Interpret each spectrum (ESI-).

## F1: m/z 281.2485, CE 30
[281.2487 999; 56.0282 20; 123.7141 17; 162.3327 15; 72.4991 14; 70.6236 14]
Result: Ion formula C18H33O2-; adduct and structure open. Possibly formed in the source. tR 16.9 min.

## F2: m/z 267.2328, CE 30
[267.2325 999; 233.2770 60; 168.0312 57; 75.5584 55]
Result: Ion formula C17H31O2-; adduct and structure open. A better scan would help confirm this. tR 16.9 min.

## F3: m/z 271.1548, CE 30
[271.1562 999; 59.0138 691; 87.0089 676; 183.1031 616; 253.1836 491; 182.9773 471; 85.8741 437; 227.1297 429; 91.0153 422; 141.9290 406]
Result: Ion formula C14H23O5-; adduct and structure open. A better scan would help confirm this. The spectrum may be mixed. tR 16.9 min.
Assigned peaks: 271.1562 = C14H23O5- precursor; 227.1297 = C12H19O4- loss of C2H4O; 183.1031 = C10H15O3- loss of C4H8O2; 87.0089 = C3H3O3- loss of C11H20O2; 59.0138 = C2H3O2-

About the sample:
Sample origin: Caenorhabditis elegans
MS platform: Thermo Orbitrap ID-X Tribrid
Run details: medium: NGM plates with OP50, 51 mM NaCl; genotype: wild type; material: whole worms (day 1 adults); method: negative mode lipidomics, C18; time: day 1 adult; chromatography: Reversed phase; Thermo Accucore Vanquish C18+ UHPLC (100 x 2.1mm, 1.5um)
Title: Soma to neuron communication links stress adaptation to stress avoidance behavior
